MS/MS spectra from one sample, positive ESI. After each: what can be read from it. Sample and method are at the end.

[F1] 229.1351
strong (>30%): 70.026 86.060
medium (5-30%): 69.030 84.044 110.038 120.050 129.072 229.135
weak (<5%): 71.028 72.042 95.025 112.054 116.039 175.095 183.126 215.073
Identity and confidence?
By mass alone: 86.060 C4H8NO+, 84.044 C4H6NO+. Retention time: 0.4 min.

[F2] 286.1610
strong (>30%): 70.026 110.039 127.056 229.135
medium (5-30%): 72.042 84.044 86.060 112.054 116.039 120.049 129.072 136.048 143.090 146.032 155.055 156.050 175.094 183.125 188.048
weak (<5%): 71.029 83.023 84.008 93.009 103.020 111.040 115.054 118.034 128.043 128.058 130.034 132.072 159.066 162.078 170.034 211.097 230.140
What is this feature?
By mass alone: 86.060 C4H8NO+, 84.044 C4H6NO+. Retention time: 0.7 min.

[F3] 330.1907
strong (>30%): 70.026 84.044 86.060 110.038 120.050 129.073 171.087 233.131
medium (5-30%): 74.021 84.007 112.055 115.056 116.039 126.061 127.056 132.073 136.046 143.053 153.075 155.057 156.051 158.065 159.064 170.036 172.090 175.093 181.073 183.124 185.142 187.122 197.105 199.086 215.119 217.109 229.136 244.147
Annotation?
By mass alone: 171.087 C6H11N4O2+, 86.060 C4H8NO+, 84.044 C4H6NO+, 84.007 C3H2NO2+. Retention time: 1.1 min.

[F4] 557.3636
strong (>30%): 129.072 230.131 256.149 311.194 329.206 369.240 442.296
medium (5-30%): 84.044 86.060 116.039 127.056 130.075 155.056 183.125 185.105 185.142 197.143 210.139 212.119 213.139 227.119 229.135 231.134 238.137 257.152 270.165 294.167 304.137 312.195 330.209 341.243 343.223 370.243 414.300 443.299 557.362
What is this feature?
By mass alone: 86.060 C4H8NO+, 84.044 C4H6NO+. Retention time: 1.5 min.

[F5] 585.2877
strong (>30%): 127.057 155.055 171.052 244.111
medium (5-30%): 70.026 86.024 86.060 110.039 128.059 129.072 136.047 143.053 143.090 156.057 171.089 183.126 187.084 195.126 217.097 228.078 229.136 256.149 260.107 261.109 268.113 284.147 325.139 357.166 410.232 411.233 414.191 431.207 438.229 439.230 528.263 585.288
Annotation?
By mass alone: 86.060 C4H8NO+, 86.024 C3H4NO2+. Retention time: 1.7 min.

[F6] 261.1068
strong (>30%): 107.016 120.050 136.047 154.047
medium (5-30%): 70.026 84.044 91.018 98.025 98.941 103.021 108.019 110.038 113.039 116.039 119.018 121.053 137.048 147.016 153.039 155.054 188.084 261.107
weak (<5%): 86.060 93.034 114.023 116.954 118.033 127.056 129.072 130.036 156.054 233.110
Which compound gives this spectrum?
By mass alone: 113.039 C9H5+, 84.044 C4H6NO+. Retention time: 1.8 min.

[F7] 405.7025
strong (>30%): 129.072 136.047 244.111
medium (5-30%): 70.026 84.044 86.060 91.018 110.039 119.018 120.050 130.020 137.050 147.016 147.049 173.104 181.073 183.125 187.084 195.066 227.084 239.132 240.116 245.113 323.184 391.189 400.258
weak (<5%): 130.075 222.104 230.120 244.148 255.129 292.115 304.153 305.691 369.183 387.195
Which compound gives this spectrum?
By mass alone: 86.060 C4H8NO+, 84.044 C4H6NO+. Retention time: 2.2 min.

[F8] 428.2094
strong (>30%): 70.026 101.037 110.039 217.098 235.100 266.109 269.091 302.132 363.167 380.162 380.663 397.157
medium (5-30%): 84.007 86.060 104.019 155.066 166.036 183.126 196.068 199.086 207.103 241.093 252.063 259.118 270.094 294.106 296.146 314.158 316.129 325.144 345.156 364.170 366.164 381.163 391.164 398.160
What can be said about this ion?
Probably not a sample metabolite as such: calcium adduct ion, CaC17H39NO6Cl+. Estimated probability 0.59. Retention time: 2.3 min.

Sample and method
Species: Paenibacillus
Mass spectrometer: impact HD
Sample metadata: time: 48 h; medium: BHI; treatment: coffee extract; material: bacterial culture extract
Study: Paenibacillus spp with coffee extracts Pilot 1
Keywords: Paenibacillus, Coffee
